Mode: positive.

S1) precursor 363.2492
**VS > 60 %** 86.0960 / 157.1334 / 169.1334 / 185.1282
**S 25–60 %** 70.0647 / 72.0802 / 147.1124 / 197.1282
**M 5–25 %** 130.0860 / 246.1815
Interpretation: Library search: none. Formula candidates: C17H35N2O6+ (92% of fragment height). Fragments with one fitting formula: 169.1334 C9H17N2O+, 157.1334 C8H17N2O+, 86.0960 C5H12N+, 72.0802 C4H10N+, 70.0647 C4H8N+. It comes off at 3.5 min.

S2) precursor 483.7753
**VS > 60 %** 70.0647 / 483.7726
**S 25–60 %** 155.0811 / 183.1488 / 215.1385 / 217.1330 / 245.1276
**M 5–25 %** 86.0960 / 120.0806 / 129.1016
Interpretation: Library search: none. No formula scored well. Fragments with one fitting formula: 86.0960 C5H12N+, 70.0647 C4H8N+. It comes off at 3.8 min.

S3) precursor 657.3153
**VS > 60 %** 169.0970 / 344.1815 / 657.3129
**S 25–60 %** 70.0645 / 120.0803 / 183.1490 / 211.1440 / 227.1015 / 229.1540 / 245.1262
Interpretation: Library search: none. No formula scored well. Fragments with one fitting formula: 169.0970 C8H13N2O2+, 70.0645 C4H8N+. It comes off at 4.1 min.

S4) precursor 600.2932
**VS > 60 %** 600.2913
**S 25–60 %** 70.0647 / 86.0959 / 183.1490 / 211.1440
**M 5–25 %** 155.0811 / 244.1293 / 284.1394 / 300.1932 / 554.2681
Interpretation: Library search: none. No formula scored well. Fragments with one fitting formula: 155.0811 C7H11N2O2+, 86.0959 C5H12N+, 70.0647 C4H8N+. It comes off at 4.2 min.

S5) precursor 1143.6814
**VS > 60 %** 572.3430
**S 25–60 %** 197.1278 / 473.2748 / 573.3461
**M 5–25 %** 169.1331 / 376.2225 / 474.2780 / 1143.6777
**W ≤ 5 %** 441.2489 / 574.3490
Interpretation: Composition C60H91N10O12+; not identified further. Much of the strong signal is not assigned to this ion. It comes off at 5.2 min.

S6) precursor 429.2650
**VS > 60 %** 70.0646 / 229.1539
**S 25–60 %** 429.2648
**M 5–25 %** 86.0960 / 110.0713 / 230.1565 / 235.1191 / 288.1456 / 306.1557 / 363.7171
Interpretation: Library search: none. No formula scored well. Fragments with one fitting formula: 86.0960 C5H12N+, 70.0646 C4H8N+. It comes off at 5.4 min.

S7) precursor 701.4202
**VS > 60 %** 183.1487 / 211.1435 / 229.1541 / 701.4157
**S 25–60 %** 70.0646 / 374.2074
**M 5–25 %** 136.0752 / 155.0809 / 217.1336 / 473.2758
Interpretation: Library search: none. No formula scored well. Fragments with one fitting formula: 70.0646 C4H8N+. It comes off at 5.6 min.

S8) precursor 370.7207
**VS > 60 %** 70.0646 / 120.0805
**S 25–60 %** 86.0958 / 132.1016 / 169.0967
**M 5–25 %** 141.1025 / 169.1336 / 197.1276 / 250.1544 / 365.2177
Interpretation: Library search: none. No formula scored well. Fragments with one fitting formula: 169.1336 C9H17N2O+, 141.1025 C7H13N2O+, 132.1016 C6H14NO2+, 86.0958 C5H12N+, 70.0646 C4H8N+. It comes off at 5.7 min.

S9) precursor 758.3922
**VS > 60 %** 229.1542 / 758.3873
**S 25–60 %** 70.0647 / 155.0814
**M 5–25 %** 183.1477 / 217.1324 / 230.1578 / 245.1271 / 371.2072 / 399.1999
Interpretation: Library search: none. No formula scored well. Fragments with one fitting formula: 155.0814 C7H11N2O2+, 70.0647 C4H8N+. It comes off at 5.9 min.

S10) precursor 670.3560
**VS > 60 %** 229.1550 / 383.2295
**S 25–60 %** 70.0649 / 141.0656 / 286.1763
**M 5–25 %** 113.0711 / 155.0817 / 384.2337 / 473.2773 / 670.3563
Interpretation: Assigned ions: 141.0656 C6H9N2O2+, 70.0649 C4H8N+. Ion formula probably C33H48N7O8+. It comes off at 6.0 min.

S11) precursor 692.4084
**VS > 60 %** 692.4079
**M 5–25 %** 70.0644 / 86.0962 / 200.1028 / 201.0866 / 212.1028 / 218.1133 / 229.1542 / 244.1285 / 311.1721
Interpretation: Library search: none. Formula candidates: C34H59N3NaO10+ (96% of fragment height). Fragments with one fitting formula: 86.0962 C5H12N+, 70.0644 C4H8N+. It comes off at 6.2 min.

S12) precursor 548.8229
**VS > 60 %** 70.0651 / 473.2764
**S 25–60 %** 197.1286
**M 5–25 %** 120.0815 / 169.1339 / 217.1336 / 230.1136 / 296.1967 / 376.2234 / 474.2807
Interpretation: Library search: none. No formula scored well. Fragments with one fitting formula: 169.1339 C9H17N2O+, 70.0651 C4H8N+. It comes off at 6.7 min.

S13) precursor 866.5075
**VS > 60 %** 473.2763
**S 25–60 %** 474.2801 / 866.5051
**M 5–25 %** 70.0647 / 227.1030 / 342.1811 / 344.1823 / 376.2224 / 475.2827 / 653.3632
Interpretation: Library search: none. No formula scored well. Fragments with one fitting formula: 70.0647 C4H8N+. It comes off at 7.4 min.

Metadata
Sample origin: Burkholderia
Acquired on: impact
Preparation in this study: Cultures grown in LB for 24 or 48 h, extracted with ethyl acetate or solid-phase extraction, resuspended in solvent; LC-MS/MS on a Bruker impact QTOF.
Medium: LB
Strain: Burkholderia cenocepacia K56-2
Time: 48 h
Extract: solid-phase extraction
Data set: Burkholderia trimethoprim LB
Keywords: Burkholderia, Trimethoprim
